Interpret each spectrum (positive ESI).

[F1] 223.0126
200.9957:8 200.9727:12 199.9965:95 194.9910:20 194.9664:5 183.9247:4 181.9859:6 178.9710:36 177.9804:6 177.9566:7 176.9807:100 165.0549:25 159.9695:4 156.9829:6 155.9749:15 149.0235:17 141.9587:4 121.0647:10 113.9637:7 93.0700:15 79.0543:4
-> Likely metal adduct ion. tR 61 s.

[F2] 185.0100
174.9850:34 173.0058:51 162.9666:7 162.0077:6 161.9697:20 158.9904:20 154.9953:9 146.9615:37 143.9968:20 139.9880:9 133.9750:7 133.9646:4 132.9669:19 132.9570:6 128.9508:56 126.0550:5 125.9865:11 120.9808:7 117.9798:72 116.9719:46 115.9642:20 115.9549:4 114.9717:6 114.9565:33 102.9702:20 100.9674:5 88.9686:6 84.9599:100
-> Likely inorganic or metal-containing ion. tR 46 s.

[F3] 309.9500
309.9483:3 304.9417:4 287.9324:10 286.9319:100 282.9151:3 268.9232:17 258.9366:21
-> Likely inorganic or metal-containing ion. tR 65 s.

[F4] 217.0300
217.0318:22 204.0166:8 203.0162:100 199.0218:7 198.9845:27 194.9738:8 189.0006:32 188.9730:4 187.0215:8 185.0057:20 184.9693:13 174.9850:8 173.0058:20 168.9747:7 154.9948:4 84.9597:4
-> Probably not a sample metabolite as such: iron adduct ion, FeC11H13O+. tR 44 s.

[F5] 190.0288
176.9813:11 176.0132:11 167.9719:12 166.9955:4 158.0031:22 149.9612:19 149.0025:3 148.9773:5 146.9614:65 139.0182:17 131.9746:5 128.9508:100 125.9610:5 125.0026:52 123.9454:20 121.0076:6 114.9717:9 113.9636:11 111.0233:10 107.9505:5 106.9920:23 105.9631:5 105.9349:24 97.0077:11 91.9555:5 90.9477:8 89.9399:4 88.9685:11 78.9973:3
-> Likely inorganic or metal-containing ion. tR 54 s.

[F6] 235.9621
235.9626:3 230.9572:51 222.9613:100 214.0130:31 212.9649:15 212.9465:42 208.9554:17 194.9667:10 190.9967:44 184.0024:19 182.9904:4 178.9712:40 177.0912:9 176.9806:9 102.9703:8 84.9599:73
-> Likely inorganic or metal-containing ion. tR 42 s.

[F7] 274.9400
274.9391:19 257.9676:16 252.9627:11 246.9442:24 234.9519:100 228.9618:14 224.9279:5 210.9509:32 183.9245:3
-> Likely inorganic or metal-containing ion. tR 72 s.

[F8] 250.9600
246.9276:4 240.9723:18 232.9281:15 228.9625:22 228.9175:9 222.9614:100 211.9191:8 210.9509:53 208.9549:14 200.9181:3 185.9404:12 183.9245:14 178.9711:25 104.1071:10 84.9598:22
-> Likely inorganic or metal-containing ion. tR 79 s.

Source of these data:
Mass spectrometer: Q Exactive
Method: positive mode
Run type: blank
Dataset: Marine DOM Hawaii K-Bay Survey
Keywords: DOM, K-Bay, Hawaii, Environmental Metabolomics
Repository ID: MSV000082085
